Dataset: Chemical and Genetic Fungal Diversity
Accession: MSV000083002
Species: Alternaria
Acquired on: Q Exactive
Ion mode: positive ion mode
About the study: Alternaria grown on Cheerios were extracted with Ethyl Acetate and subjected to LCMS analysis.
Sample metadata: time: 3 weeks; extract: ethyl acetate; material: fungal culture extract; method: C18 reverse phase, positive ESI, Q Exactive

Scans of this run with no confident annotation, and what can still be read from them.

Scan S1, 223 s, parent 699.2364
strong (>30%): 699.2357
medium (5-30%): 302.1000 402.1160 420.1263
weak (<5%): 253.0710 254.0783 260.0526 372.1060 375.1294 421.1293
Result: Losses from the precursor: C12H20O10 to 375.1294. Formula candidates: C32H40N2NaO14+ 0.11. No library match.

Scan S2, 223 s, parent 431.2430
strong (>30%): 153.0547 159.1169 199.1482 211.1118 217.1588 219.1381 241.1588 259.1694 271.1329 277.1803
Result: Ion C25H35O6+, likely [M+H]+ of C25H34O6; structure open. (p = 0.78).
Annotated peaks: 277.1803: C17H25O3+; 271.1329: C17H19O3+; 259.1694: C17H23O2+; 241.1588: C17H21O+; 219.1381: C14H19O2+; 217.1588: C15H21O+; 211.1118: C15H15O+; 199.1482: C15H19+; 159.1169: C12H15+; 153.0547: C8H9O3+

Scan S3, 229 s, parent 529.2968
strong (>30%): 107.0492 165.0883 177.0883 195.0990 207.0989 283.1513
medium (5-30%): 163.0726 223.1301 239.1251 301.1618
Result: By mass alone: 107.0492 C7H7O+. No formula scored well. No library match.

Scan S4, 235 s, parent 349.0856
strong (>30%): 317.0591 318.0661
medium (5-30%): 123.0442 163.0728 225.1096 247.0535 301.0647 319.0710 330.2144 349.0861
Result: Losses from the precursor: CH4O to 317.0591. By mass alone: 123.0442 C7H7O2+. No formula scored well. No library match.

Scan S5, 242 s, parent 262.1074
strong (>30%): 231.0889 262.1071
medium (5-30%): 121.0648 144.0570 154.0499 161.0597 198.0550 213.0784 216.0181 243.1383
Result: Ion C14H16NO4+, likely [M+H]+ of C14H15NO4; structure open. (p = 0.84).
Annotated peaks: 262.1071: C14H16NO4+ precursor; 231.0889: C13H13NO3+•; 213.0784: C13H11NO2+•; 198.0550: C12H8NO2+ (loss of C2H8O2); 161.0597: C10H9O2+; 154.0499: C7H8NO3+; 144.0570: C10H8O+•; 121.0648: C8H9O+
Ranked candidates: C=C1C(O)C2(C(=O)N1OC)C(=CCC)C=CC(=O)C2O as [M+H-H2O]+ (8%); C=C1C(=O)C2(CC(=O)C=CC2C=CC)C(=O)N1OC as [M+H]+ (in silico) (7%); Curvupallide B, C=C1C2=C(C(=O)N1OC)C(O)C(O)C(C=CC=CC)O2 as [M+H-H2O]+ (6%); C=C1C2=C(C=C(O)C(C=CC=CC)O2)C(=O)N1OC as [M+H]+ (in silico) (3%); none of these (76%)

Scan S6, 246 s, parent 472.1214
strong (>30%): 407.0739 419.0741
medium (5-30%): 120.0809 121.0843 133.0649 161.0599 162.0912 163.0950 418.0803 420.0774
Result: Ion C21H23NNaO10+, likely [M+Na]+ of C21H23NO10; structure open. This scan alone may not settle the call. (p = 0.90).
Annotated peaks: 162.0912: C10H12NO+; 161.0599: C10H9O2+; 133.0649: C9H9O+; 120.0809: C8H10N+

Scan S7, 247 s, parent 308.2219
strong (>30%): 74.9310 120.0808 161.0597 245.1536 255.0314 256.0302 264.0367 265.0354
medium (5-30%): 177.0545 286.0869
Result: Ion formula probably C18H30NO3+. Much of the strong signal is not assigned to this ion.

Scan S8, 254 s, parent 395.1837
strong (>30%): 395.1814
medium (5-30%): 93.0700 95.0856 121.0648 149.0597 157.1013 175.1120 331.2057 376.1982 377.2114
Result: Ion formula probably C22H28NaO5+. Another ion of the same compound would help confirm this. (p = 0.69).
Annotated peaks: 395.1814: C22H28NaO5+ precursor; 175.1120: C12H15O+; 157.1013: C12H13+; 149.0597: C9H9O2+; 121.0648: C8H9O+; 95.0856: C7H11+; 93.0700: C7H9+

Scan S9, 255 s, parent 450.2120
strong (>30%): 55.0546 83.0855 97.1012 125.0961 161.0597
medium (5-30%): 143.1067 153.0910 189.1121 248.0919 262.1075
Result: Ion formula probably C23H32NO8+. (p = 0.82).
Annotated peaks: 262.1075: C14H16NO4+; 248.0919: C13H14NO4+; 189.1121: C9H17O4+; 161.0597: C10H9O2+; 153.0910: C9H13O2+; 143.1067: C8H15O2+; 125.0961: C8H13O+; 97.1012: C7H13+; 83.0855: C6H11+; 55.0546: C4H7+

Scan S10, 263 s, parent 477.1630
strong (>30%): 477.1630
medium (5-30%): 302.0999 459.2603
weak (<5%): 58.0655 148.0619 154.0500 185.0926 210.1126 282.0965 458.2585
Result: By mass alone: 154.0500 C7H8NO3+, 148.0619 C6H6N5+, 58.0655 C3H8N+. No formula scored well. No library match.

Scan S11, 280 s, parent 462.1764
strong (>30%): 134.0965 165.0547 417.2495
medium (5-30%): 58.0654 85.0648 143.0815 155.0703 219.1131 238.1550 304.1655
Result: Ion C23H28NO9+, likely [M+H]+ of C23H27NO9; structure open. This scan alone may not settle the call. (p = 0.71).
Annotated peaks: 165.0547: C9H9O3+; 155.0703: C8H11O3+; 134.0965: C9H12N+; 85.0648: C5H9O+; 58.0654: C3H8N+

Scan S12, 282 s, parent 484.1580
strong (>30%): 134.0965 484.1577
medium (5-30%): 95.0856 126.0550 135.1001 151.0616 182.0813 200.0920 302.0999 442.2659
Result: Ion formula probably C23H27NNaO9+. Another ion of the same compound would help confirm this. (p = 0.87).
Annotated peaks: 484.1577: C23H27NNaO9+ precursor; 302.0999: C14H17NNaO5+; 200.0920: C9H14NO4+; 182.0813: C9H12NO3+; 134.0965: C9H12N+; 126.0550: C6H8NO2+; 95.0856: C7H11+

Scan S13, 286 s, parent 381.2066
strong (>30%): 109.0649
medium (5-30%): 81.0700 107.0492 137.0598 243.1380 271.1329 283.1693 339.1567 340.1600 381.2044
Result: Formula candidates: C24H29O4+ 0.52. Under C24H29O4+: peaks explained: 283.1693 C19H23O2+, 271.1329 C17H19O3+, 243.1380 C16H19O2+, 137.0598 C8H9O2+, 109.0649 C7H9O+, 107.0492 C7H7O+, 81.0700 C6H9+. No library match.

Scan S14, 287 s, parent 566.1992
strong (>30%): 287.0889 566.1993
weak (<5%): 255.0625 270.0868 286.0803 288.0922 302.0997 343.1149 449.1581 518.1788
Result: Formula candidates: C28H33NNaO10+ 0.60. The first would be C28H33NO10 as [M+Na]+. Under C28H33NNaO10+: peaks explained: 302.0997 C14H17NNaO5+, 287.0889 C14H16NaO5+, 255.0625 C13H12NaO4+. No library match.

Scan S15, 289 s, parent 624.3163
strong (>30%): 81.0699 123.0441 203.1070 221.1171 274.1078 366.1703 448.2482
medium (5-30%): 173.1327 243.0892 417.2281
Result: Formula candidates: C35H46NO9+ 0.59. Under C35H46NO9+: fragment formulas: 448.2482 C28H34NO4+, 417.2281 C24H33O6+, 366.1703 C22H24NO4+, 274.1078 C15H16NO4+, 221.1171 C13H17O3+, 203.1070 C13H15O2+, 173.1327 C13H17+, 123.0441 C7H7O2+, 81.0699 C6H9+. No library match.
